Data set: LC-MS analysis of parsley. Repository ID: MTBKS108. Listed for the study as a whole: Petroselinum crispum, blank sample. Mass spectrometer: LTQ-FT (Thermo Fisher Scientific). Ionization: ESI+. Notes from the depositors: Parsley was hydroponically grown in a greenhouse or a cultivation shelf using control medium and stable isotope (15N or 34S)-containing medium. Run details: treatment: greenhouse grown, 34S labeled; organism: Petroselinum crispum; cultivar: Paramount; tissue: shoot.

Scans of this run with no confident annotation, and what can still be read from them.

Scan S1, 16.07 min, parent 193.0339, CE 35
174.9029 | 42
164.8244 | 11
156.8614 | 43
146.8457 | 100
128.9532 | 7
Reads as inorganic or metal-containing ion. The spectrum may be mixed.

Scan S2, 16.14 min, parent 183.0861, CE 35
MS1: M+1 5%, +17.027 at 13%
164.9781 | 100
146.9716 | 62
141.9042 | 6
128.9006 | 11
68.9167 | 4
Tentative composition C6H15O6+. Much of the strong signal is not assigned to this ion.

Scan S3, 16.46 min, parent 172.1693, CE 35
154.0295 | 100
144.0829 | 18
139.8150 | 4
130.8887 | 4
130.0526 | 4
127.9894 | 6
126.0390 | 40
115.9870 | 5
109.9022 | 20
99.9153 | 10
Tentative composition C10H22NO+. Much of the strong signal is not assigned to this ion.

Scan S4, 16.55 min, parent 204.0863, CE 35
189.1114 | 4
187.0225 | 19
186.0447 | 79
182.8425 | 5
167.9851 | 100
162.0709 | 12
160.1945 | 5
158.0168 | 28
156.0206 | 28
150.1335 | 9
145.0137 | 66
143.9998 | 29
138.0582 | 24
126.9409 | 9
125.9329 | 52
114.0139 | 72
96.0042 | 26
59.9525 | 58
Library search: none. No formula scored well. Mass differences fit C3H9N to 145.0137.

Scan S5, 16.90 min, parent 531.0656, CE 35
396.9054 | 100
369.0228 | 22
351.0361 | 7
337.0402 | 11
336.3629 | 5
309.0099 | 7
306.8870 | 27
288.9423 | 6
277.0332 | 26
Reads as inorganic or metal-containing ion. A better scan would help confirm this.

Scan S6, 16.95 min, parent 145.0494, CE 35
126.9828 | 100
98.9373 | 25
Tentative composition C6H9O4+. Much of the strong signal is not assigned to this ion.

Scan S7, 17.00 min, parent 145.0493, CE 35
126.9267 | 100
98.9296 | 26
Tentative composition C6H9O4+. A better scan would help confirm this. Much of the strong signal is not assigned to this ion.

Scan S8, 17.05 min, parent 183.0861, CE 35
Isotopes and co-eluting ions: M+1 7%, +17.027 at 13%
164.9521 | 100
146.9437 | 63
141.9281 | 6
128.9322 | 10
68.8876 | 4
Tentative composition C6H15O6+. Much of the strong signal is not assigned to this ion.

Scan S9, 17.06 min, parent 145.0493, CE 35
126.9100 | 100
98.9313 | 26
Tentative composition C6H9O4+. Much of the strong signal is not assigned to this ion.

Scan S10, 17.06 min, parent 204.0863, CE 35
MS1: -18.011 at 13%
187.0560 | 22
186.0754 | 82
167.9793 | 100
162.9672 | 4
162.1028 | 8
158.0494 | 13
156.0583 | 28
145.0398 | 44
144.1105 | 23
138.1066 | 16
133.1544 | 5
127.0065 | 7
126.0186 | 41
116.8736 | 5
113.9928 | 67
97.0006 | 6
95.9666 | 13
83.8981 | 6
Tentative composition C8H14NO5+. Much of the strong signal is not assigned to this ion.

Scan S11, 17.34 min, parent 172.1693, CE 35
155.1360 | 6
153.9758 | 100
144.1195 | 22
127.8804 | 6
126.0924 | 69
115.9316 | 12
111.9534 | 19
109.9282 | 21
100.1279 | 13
Tentative composition C10H22NO+. Much of the strong signal is not assigned to this ion.

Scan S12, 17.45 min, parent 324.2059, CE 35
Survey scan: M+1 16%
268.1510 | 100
Composition C20H26N3O+; not identified further. A better scan would help confirm this. Much of the strong signal is not assigned to this ion.

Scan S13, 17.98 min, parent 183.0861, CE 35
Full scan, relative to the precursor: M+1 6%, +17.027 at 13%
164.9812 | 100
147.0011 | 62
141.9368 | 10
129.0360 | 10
Tentative composition C6H15O6+. Much of the strong signal is not assigned to this ion.

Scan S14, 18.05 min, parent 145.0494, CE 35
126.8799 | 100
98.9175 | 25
Tentative composition C6H9O4+. Much of the strong signal is not assigned to this ion.

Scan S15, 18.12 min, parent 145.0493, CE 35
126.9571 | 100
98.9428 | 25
Tentative composition C6H9O4+. Much of the strong signal is not assigned to this ion.

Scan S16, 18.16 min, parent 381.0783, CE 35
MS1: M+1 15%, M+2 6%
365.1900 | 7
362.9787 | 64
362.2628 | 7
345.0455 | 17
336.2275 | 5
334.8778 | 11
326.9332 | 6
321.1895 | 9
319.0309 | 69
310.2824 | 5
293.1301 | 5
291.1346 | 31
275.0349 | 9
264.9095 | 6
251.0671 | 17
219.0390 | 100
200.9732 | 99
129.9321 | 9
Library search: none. Formula candidates: C13H23N2O5P2S+, score 0.25.

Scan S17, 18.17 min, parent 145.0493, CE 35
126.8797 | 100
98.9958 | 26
Tentative composition C6H9O4+. Much of the strong signal is not assigned to this ion.

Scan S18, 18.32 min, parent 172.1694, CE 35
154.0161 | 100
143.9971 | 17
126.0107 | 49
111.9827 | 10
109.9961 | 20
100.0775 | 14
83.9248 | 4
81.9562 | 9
Tentative composition C10H22NO+. A better scan would help confirm this. Much of the strong signal is not assigned to this ion.

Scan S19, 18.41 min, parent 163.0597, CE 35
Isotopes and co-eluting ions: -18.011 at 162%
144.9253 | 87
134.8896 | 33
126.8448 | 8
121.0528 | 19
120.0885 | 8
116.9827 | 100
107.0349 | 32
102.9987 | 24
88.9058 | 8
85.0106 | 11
Composition C6H11O5+; not identified further. A better scan would help confirm this. Much of the strong signal is not assigned to this ion.

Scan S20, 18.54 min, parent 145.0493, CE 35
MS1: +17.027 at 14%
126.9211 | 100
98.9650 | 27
Tentative composition C6H9O4+. This ion alone may not settle the call. Much of the strong signal is not assigned to this ion.

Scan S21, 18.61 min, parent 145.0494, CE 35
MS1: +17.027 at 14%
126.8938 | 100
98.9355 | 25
Tentative composition C6H9O4+. This ion alone may not settle the call. Much of the strong signal is not assigned to this ion.

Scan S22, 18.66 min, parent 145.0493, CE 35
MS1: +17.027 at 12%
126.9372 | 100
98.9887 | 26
Tentative composition C6H9O4+. This ion alone may not settle the call. Much of the strong signal is not assigned to this ion.

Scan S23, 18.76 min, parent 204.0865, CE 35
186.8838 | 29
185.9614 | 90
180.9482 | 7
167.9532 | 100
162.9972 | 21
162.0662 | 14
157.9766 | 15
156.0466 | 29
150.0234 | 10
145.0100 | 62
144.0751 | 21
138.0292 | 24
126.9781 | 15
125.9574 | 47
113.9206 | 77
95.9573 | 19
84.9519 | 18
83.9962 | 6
Tentative composition C8H14NO5+. This ion alone may not settle the call. Much of the strong signal is not assigned to this ion.

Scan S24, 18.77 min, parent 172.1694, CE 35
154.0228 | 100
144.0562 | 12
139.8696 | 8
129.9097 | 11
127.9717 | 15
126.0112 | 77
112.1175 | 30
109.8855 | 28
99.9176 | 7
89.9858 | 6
Tentative composition C10H22NO+. A better scan would help confirm this. Much of the strong signal is not assigned to this ion.

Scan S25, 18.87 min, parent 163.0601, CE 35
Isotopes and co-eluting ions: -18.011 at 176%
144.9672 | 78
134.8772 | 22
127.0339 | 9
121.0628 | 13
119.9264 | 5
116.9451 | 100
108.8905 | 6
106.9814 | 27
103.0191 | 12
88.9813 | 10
Tentative composition C6H11O5+. A better scan would help confirm this. Much of the strong signal is not assigned to this ion.
